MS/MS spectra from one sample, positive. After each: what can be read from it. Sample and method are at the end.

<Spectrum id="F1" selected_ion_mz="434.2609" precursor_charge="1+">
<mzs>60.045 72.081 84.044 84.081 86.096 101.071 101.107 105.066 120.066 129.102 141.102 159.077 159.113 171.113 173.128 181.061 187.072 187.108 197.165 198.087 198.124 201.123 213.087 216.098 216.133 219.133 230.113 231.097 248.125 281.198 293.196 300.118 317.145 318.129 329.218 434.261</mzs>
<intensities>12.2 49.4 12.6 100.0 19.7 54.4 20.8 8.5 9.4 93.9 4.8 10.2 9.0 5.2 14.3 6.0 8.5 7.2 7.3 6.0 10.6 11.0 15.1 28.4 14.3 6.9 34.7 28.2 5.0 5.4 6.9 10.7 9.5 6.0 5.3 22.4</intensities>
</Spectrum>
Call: Likely formula C18H35N5O7 ([M+H]+, ion C18H36N5O7+). Class: Polypeptides. tR 1.4 min.
Peak formulas, by exact mass: 434.261 precursor | 329.218 C15H29N4O4+ | 318.129 C12H20N3O7+ | 317.145 C12H21N4O6+ | 293.196 C14H29O6+ | 281.198 C14H25N4O2+ | 231.097 C9H15N2O5+ | 230.113 C9H16N3O4+ | 219.133 C9H19N2O4+ | 216.133 C9H18N3O3+ | 216.098 C8H14N3O4+ | 213.087 C9H13N2O4+ | 201.123 C9H17N2O3+ | 198.124 C9H16N3O2+ | 198.087 C8H12N3O3+ | 197.165 C11H21N2O+ | 187.108 C8H15N2O3+ | 187.072 C7H11N2O4+ | 181.061 C8H9N2O3+ | 173.128 C8H17N2O2+ | 171.113 C8H15N2O2+ | 159.113 C7H15N2O2+ | 159.077 C6H11N2O3+ | 141.102 C7H13N2O+ | 129.102 C6H13N2O+ | 120.066 C4H10NO3+ | 105.066 C3H9N2O2+ | 101.107 C5H13N2+ | 101.071 C4H9N2O+ | 86.096 C5H12N+ | 84.081 C5H10N+ | 84.044 C4H6NO+ | 72.081 C4H10N+ | 60.045 C2H6NO+

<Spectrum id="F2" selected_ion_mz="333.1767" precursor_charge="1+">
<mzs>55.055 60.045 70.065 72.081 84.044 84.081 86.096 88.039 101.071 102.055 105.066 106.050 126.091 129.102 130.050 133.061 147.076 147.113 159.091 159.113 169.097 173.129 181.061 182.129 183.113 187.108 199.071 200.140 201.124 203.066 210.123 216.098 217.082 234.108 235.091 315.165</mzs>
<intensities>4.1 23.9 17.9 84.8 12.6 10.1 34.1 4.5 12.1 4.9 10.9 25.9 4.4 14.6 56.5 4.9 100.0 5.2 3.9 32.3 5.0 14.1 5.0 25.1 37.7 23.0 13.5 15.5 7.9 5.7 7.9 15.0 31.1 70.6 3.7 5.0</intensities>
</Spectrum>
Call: Tentatively Val-Ser-Gln, CC(C)C(N)C(=O)NC(CO)C(=O)NC(CCC(N)=O)C(=O)O or a related isomer (C13H24N4O6, [M+H]+). tR 1.3 min.
Ranked candidates for C13H24N4O6 [M+H]+: Val-Ser-Gln, CC(C)C(N)C(=O)NC(CO)C(=O)NC(CCC(N)=O)C(=O)O 0.43 | other 0.57
Peak formulas, by exact mass: 315.165 C13H23N4O5+ (loss of H2O) | 234.108 C8H16N3O5+ (loss of C5H9NO) | 217.082 C8H13N2O5+ | 216.098 C8H14N3O4+ | 210.123 C10H16N3O2+ | 203.066 C7H11N2O5+ | 201.124 C9H17N2O3+ | 200.140 C9H18N3O2+ | 199.071 C8H11N2O4+ | 187.108 C8H15N2O3+ | 183.113 C9H15N2O2+ | 182.129 C9H16N3O+ | 181.061 C8H9N2O3+ | 173.129 C8H17N2O2+ | 169.097 C8H13N2O2+ | 159.113 C7H15N2O2+ | 147.113 C6H15N2O2+ | 147.076 C5H11N2O3+ | 133.061 C4H9N2O3+ | 130.050 C5H8NO3+ | 129.102 C6H13N2O+ | 126.091 C7H12NO+ | 106.050 C3H8NO3+ | 105.066 C3H9N2O2+ | 102.055 C4H8NO2+ | 101.071 C4H9N2O+ | 88.039 C3H6NO2+ | 86.096 C5H12N+ | 84.081 C5H10N+ | 84.044 C4H6NO+ | 72.081 C4H10N+ | 70.065 C4H8N+ | 60.045 C2H6NO+ | 55.055 C4H7+

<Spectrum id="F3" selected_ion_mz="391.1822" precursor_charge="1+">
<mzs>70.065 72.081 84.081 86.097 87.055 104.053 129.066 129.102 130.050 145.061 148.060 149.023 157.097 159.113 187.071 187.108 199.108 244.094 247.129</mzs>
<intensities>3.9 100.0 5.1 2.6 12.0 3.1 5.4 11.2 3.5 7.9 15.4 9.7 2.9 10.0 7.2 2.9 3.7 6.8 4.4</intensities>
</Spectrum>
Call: Ion formula probably C15H27N4O8+. tR 1.3 min.
Ranked candidates for C15H26N4O8 [M+H]+: CC(C)C(N)C(=O)NCC(=O)NC(CO)C(=O)NC(CCC(=O)O)C(=O)O 0.21 | CC(C)C(N)C(=O)NC(CO)C(=O)NCC(=O)NC(CCC(=O)O)C(=O)O 0.10 | other 0.69
Peak formulas, by exact mass: 247.129 C10H19N2O5+ | 244.094 C9H14N3O5+ | 187.071 C7H11N2O4+ | 159.113 C7H15N2O2+ | 149.023 C8H5O3+ | 148.060 C5H10NO4+ | 145.061 C5H9N2O3+ | 129.102 C6H13N2O+ | 129.066 C5H9N2O2+ | 87.055 C3H7N2O+ | 84.081 C5H10N+ | 72.081 C4H10N+

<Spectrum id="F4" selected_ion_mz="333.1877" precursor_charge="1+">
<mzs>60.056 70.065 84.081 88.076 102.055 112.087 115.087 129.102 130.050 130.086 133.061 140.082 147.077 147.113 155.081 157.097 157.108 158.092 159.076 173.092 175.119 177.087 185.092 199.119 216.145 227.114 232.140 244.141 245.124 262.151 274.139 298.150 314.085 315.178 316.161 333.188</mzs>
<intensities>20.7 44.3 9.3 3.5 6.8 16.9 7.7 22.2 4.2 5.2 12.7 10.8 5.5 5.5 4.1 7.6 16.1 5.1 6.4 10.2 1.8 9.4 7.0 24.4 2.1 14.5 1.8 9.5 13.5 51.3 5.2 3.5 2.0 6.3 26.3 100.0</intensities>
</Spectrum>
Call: Ion formula probably C12H25N6O5+. tR 0.6 min.
Ranked candidates for C12H24N6O5 [M+H]+: Arg-Ala-Ser, CC(NC(=O)C(N)CCCN=C(N)N)C(=O)NC(CO)C(=O)O 0.05 | Arg-Ser-Ala, CC(NC(=O)C(CO)NC(=O)C(N)CCCN=C(N)N)C(=O)O 0.05 | other 0.90
Peak formulas, by exact mass: 333.188 precursor | 316.161 C12H22N5O5+ (loss of NH3) | 315.178 C12H23N6O4+ (loss of H2O) | 298.150 C12H20N5O4+ (loss of H2O + NH3) | 274.139 C11H20N3O5+ (loss of CH5N3) | 262.151 C9H20N5O4+ (loss of C3H5NO) | 245.124 C9H17N4O4+ (loss of C3H8N2O) | 244.141 C9H18N5O3+ (loss of C3H7NO2) | 227.114 C9H15N4O3+ | 216.145 C8H18N5O2+ | 199.119 C8H15N4O2+ | 185.092 C8H13N2O3+ | 177.087 C6H13N2O4+ | 173.092 C7H13N2O3+ | 159.076 C6H11N2O3+ | 158.092 C6H12N3O2+ | 157.108 C6H13N4O+ | 157.097 C7H13N2O2+ | 155.081 C7H11N2O2+ | 147.113 C6H15N2O2+ | 147.077 C5H11N2O3+ | 140.082 C6H10N3O+ | 133.061 C4H9N2O3+ | 130.086 C6H12NO2+ | 130.050 C5H8NO3+ | 129.102 C6H13N2O+ | 115.087 C5H11N2O+ | 112.087 C5H10N3+ | 102.055 C4H8NO2+ | 88.076 C4H10NO+ | 84.081 C5H10N+ | 70.065 C4H8N+

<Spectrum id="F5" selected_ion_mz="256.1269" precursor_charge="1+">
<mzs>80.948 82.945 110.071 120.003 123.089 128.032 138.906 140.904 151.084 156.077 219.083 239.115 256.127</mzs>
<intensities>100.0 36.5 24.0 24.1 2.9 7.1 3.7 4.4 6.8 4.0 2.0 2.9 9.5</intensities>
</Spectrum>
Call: The ion is C9H19N3NaO4+. This ion alone may not settle the call. Much of the strong signal is not assigned to this ion. tR 0.6 min.

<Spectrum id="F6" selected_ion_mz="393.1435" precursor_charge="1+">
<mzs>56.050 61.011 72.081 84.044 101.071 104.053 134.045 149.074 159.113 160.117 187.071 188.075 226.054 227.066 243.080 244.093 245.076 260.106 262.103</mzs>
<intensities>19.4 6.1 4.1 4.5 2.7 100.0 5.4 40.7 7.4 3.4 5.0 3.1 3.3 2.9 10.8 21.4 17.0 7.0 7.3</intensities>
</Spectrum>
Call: Tentatively Met-Gln-Asp, CSCCC(N)C(=O)NC(CCC(N)=O)C(=O)NC(CC(=O)O)C(=O)O or a related isomer (C14H24N4O7S, [M+H]+). tR 0.7 min.
Ranked candidates for C14H24N4O7S [M+H]+: Met-Gln-Asp, CSCCC(N)C(=O)NC(CCC(N)=O)C(=O)NC(CC(=O)O)C(=O)O 0.40 | other 0.60
Peak formulas, by exact mass: 262.103 C9H16N3O6+ | 260.106 C10H18N3O3S+ | 245.076 C9H13N2O6+ | 244.093 C9H14N3O5+ | 243.080 C10H15N2O3S+ | 187.071 C7H11N2O4+ | 159.113 C7H15N2O2+ | 149.074 C5H13N2OS+ | 134.045 C4H8NO4+ | 104.053 C4H10NS+ | 84.044 C4H6NO+ | 72.081 C4H10N+ | 61.011 C2H5S+ | 56.050 C3H6N+

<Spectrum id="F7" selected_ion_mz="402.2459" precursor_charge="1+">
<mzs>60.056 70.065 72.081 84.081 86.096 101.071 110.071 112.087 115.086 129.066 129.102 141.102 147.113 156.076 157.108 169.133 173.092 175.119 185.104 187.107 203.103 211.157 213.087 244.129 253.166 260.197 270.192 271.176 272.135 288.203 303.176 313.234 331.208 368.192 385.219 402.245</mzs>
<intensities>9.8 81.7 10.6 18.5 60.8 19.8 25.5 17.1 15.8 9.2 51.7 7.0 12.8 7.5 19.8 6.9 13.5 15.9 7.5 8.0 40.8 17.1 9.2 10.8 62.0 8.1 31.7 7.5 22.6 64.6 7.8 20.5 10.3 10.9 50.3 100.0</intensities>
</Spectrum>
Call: Ion formula probably C16H32N7O5+. Class: Polypeptides. tR 0.7 min.
Ranked candidates for C16H31N7O5 [M+H]+: Arg-Ile-Asn, CCC(C)C(NC(=O)C(N)CCCN=C(N)N)C(=O)NC(CC(N)=O)C(=O)O 0.08 | Arg-Leu-Asn, CC(C)CC(NC(=O)C(N)CCCN=C(N)N)C(=O)NC(CC(N)=O)C(=O)O 0.08 | leucylasparagylarginine, CC(C)CC(N)C(=O)NC(CC(N)=O)C(=O)NC(CCCN=C(N)N)C(=O)O 0.06 | Leu-Arg-Asn, CC(C)CC(N)C(=O)NC(CCCN=C(N)N)C(=O)NC(CC(N)=O)C(=O)O 0.06 | Asn-Leu-Arg, CC(C)CC(NC(=O)C(N)CC(N)=O)C(=O)NC(CCCN=C(N)N)C(=O)O 0.04 | other 0.68
Peak formulas, by exact mass: 402.245 precursor | 385.219 C16H29N6O5+ (loss of NH3) | 313.234 C14H29N6O2+ (loss of C2H3NO3) | 288.203 C12H26N5O3+ | 272.135 C10H18N5O4+ | 271.176 C12H23N4O3+ | 270.192 C12H24N5O2+ | 260.197 C12H26N3O3+ | 253.166 C12H21N4O2+ | 244.129 C10H18N3O4+ | 213.087 C9H13N2O4+ | 203.103 C8H15N2O4+ | 187.107 C8H15N2O3+ | 185.104 C7H13N4O2+ | 175.119 C6H15N4O2+ | 173.092 C7H13N2O3+ | 169.133 C9H17N2O+ | 157.108 C6H13N4O+ | 156.076 C6H10N3O2+ | 147.113 C6H15N2O2+ | 141.102 C7H13N2O+ | 129.102 C6H13N2O+ | 129.066 C5H9N2O2+ | 115.086 C5H11N2O+ | 112.087 C5H10N3+ | 110.071 C5H8N3+ | 101.071 C4H9N2O+ | 86.096 C5H12N+ | 84.081 C5H10N+ | 72.081 C4H10N+ | 70.065 C4H8N+

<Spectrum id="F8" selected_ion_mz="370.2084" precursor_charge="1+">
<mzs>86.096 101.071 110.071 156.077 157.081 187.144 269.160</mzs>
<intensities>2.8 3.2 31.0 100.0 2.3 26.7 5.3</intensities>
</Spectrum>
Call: Tentatively CC(C)CC(N)C(=O)NC(C(=O)NC(Cc1cnc[nH]1)C(=O)O)C(C)O or a related isomer (C16H27N5O5, [M+H]+). Class: Polypeptides. tR 1.4 min.
Peak formulas, by exact mass: 269.160 C12H21N4O3+ | 187.144 C9H19N2O2+ | 156.077 C6H10N3O2+ | 110.071 C5H8N3+

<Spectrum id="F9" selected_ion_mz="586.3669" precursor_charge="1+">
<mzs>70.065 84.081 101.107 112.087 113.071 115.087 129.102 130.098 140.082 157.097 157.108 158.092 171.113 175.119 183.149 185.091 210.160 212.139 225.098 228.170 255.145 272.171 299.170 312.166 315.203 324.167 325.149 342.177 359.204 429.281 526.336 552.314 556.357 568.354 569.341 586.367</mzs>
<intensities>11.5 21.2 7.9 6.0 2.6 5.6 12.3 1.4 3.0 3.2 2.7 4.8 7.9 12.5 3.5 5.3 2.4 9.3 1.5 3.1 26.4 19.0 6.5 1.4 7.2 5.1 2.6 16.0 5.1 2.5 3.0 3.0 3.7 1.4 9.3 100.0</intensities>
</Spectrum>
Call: Ion formula probably C25H48N9O7+. tR 1.5 min.
Peak formulas, by exact mass: 586.367 precursor | 569.341 C25H45N8O7+ (loss of NH3) | 556.357 C24H46N9O6+ (loss of CH2O) | 526.336 C24H44N7O6+ (loss of CH4N2O) | 429.281 C19H37N6O5+ | 359.204 C14H27N6O5+ | 342.177 C14H24N5O5+ | 312.166 C13H22N5O4+ | 272.171 C11H22N5O3+ | 255.145 C11H19N4O3+ | 228.170 C11H22N3O2+ | 225.098 C9H13N4O3+ | 212.139 C10H18N3O2+ | 210.160 C11H20N3O+ | 185.091 C8H13N2O3+ | 183.149 C10H19N2O+ | 175.119 C6H15N4O2+ | 171.113 C8H15N2O2+ | 158.092 C6H12N3O2+ | 157.108 C6H13N4O+ | 157.097 C7H13N2O2+ | 140.082 C6H10N3O+ | 130.098 C5H12N3O+ | 129.102 C6H13N2O+ | 115.087 C5H11N2O+ | 113.071 C5H9N2O+ | 112.087 C5H10N3+ | 101.107 C5H13N2+ | 84.081 C5H10N+ | 70.065 C4H8N+

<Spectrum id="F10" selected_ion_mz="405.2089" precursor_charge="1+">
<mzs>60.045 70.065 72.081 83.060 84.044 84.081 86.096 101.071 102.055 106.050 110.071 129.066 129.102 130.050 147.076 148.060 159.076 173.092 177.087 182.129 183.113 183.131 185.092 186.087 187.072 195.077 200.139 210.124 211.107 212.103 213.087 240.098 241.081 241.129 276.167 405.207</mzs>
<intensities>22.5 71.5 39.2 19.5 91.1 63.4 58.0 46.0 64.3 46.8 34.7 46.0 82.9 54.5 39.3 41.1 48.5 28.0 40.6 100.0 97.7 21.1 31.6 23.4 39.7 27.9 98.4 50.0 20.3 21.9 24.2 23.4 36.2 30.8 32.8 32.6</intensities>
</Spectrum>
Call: Mass differences fit C5H7NO3 to 276.167. Small ions: 173.092 C7H13N2O3+, 159.076 C6H11N2O3+, 148.060 C5H10NO4+, 147.076 C5H11N2O3+, 130.050 C5H8NO3+, 129.102 C6H13N2O+, 129.066 C5H9N2O2+, 110.071 C5H8N3+, 106.050 C3H8NO3+, 102.055 C4H8NO2+, 101.071 C4H9N2O+, 86.096 C5H12N+, 84.081 C5H10N+, 84.044 C4H6NO+, 83.060 C4H7N2+, 72.081 C4H10N+, 70.065 C4H8N+, 60.045 C2H6NO+. Candidate ion formulas, none certain: C15H29N6O7+ 0.40. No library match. tR 0.7 min.

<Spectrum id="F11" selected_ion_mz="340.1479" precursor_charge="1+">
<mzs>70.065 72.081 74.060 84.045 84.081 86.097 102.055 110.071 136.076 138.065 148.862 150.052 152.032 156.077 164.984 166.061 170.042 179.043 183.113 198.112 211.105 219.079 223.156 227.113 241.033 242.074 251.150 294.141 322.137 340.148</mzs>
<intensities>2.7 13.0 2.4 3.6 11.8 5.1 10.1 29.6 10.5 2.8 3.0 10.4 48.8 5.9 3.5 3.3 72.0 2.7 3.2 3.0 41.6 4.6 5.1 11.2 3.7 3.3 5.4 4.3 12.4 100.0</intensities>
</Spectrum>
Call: Ion formula probably C13H23N3NaO6+. tR 0.8 min.
Peak formulas, by exact mass: 340.148 precursor | 322.137 C13H21N3NaO5+ (loss of H2O) | 242.074 C7H13N3NaO5+ (loss of C6H10O) | 211.105 C8H16N2NaO3+ | 198.112 C10H16NO3+ | 183.113 C9H15N2O2+ | 170.042 C5H9NNaO4+ | 166.061 C7H8N3O2+ | 156.077 C6H10N3O2+ | 152.032 C5H7NNaO3+ | 150.052 C6H9NNaO2+ | 136.076 C8H10NO+ | 110.071 C5H8N3+ | 102.055 C4H8NO2+ | 86.097 C5H12N+ | 84.081 C5H10N+ | 84.045 C4H6NO+ | 72.081 C4H10N+

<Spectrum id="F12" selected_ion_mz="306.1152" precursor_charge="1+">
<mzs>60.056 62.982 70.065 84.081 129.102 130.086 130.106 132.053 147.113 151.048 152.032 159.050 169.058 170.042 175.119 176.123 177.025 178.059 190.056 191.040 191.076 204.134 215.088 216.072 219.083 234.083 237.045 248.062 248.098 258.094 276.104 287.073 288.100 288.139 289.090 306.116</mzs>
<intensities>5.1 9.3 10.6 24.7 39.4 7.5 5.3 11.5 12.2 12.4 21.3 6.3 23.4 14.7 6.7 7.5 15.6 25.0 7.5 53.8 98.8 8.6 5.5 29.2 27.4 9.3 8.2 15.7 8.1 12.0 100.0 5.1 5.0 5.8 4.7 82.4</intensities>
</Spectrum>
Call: Mass differences fit CH2O to 276.104. Small ions: 147.113 C6H15N2O2+, 130.086 C6H12NO2+, 129.102 C6H13N2O+, 84.081 C5H10N+, 70.065 C4H8N+. No formula scored well. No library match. tR 0.6 min.

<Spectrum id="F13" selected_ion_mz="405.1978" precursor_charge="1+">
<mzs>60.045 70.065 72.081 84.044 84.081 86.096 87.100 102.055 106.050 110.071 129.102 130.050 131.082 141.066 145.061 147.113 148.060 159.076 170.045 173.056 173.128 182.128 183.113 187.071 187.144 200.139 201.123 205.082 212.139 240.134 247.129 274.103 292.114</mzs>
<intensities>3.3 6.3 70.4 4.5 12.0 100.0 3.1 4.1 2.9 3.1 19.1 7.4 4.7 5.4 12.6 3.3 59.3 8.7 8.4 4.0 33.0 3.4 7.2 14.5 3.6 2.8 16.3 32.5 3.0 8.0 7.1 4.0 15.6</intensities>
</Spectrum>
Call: Likely formula C16H28N4O8 ([M+H]+, ion C16H29N4O8+). Class: Polypeptides. tR 1.5 min.
Peak formulas, by exact mass: 292.114 C10H18N3O7+ | 247.129 C10H19N2O5+ | 240.134 C11H18N3O3+ | 205.082 C7H13N2O5+ | 201.123 C9H17N2O3+ | 187.071 C7H11N2O4+ | 183.113 C9H15N2O2+ | 173.128 C8H17N2O2+ | 170.045 C7H8NO4+ | 159.076 C6H11N2O3+ | 148.060 C5H10NO4+ | 145.061 C5H9N2O3+ | 141.066 C6H9N2O2+ | 131.082 C5H11N2O2+ | 130.050 C5H8NO3+ | 129.102 C6H13N2O+ | 102.055 C4H8NO2+ | 86.096 C5H12N+ | 84.081 C5H10N+ | 84.044 C4H6NO+ | 72.081 C4H10N+ | 70.065 C4H8N+

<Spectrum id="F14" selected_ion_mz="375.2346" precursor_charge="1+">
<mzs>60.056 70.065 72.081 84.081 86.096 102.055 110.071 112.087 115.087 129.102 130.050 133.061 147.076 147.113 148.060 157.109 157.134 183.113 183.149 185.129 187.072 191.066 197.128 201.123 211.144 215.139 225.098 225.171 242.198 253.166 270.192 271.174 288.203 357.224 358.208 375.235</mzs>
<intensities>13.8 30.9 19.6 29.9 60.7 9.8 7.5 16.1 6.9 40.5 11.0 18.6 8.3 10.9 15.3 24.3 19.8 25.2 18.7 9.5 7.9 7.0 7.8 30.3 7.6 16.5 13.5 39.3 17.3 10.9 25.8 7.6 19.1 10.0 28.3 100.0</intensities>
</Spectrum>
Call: Ion formula probably C15H31N6O5+. The call may need more than this one scan. tR 1.3 min.
Peak formulas, by exact mass: 375.235 precursor | 358.208 C15H28N5O5+ (loss of NH3) | 357.224 C15H29N6O4+ (loss of H2O) | 288.203 C12H26N5O3+ (loss of C3H5NO2) | 270.192 C12H24N5O2+ | 253.166 C12H21N4O2+ | 242.198 C11H24N5O+ | 225.171 C11H21N4O+ | 215.139 C10H19N2O3+ | 211.144 C11H19N2O2+ | 201.123 C9H17N2O3+ | 197.128 C10H17N2O2+ | 191.066 C6H11N2O5+ | 185.129 C9H17N2O2+ | 183.149 C10H19N2O+ | 183.113 C9H15N2O2+ | 157.134 C8H17N2O+ | 157.109 C6H13N4O+ | 148.060 C5H10NO4+ | 147.113 C6H15N2O2+ | 147.076 C5H11N2O3+ | 133.061 C4H9N2O3+ | 130.050 C5H8NO3+ | 129.102 C6H13N2O+ | 115.087 C5H11N2O+ | 112.087 C5H10N3+ | 110.071 C5H8N3+ | 102.055 C4H8NO2+ | 86.096 C5H12N+ | 84.081 C5H10N+ | 72.081 C4H10N+ | 70.065 C4H8N+

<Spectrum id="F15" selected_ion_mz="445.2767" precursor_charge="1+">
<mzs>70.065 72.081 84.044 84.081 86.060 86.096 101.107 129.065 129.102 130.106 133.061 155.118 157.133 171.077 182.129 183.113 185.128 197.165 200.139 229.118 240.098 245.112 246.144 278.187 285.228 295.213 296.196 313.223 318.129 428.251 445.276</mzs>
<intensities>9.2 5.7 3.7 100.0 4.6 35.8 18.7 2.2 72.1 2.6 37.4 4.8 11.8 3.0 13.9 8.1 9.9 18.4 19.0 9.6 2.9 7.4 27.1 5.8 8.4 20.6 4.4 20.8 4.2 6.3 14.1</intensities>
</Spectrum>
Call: Likely formula C19H36N6O6 ([M+H]+, ion C19H37N6O6+). tR 1.4 min.
Peak formulas, by exact mass: 445.276 precursor | 428.251 C19H34N5O6+ (loss of NH3) | 313.223 C15H29N4O3+ | 296.196 C15H26N3O3+ | 295.213 C15H27N4O2+ | 285.228 C14H29N4O2+ | 278.187 C15H24N3O2+ | 246.144 C10H20N3O4+ | 229.118 C10H17N2O4+ | 200.139 C9H18N3O2+ | 197.165 C11H21N2O+ | 185.128 C9H17N2O2+ | 183.113 C9H15N2O2+ | 182.129 C9H16N3O+ | 157.133 C8H17N2O+ | 155.118 C8H15N2O+ | 133.061 C4H9N2O3+ | 129.102 C6H13N2O+ | 101.107 C5H13N2+ | 86.096 C5H12N+ | 86.060 C4H8NO+ | 84.081 C5H10N+ | 72.081 C4H10N+ | 70.065 C4H8N+

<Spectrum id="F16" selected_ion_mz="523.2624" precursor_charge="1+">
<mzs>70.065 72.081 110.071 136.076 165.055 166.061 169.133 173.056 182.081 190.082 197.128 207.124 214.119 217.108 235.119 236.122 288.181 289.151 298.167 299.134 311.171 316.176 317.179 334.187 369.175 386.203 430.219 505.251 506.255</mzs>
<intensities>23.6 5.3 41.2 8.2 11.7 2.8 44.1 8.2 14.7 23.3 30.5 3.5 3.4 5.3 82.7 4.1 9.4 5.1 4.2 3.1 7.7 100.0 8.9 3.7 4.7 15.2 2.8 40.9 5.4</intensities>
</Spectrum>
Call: Ion formula probably C22H35N8O7+. tR 1.4 min.
Peak formulas, by exact mass: 505.251 C22H33N8O6+ (loss of H2O) | 386.203 C16H28N5O6+ | 316.176 C16H22N5O2+ | 311.171 C14H23N4O4+ | 298.167 C16H20N5O+ | 289.151 C11H21N4O5+ | 235.119 C11H15N4O2+ | 217.108 C11H13N4O+ | 197.128 C10H17N2O2+ | 190.082 C6H12N3O4+ | 182.081 C9H12NO3+ | 173.056 C6H9N2O4+ | 169.133 C9H17N2O+ | 165.055 C9H9O3+ | 136.076 C8H10NO+ | 110.071 C5H8N3+ | 72.081 C4H10N+ | 70.065 C4H8N+

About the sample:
Species named by the depositors: Mammalia
Mass spectrometer: Q Exactive
Sample metadata: material: in vitro digested food; extract: 50% methanol; method: LC-MS/MS, Q Exactive, DDA
Dataset: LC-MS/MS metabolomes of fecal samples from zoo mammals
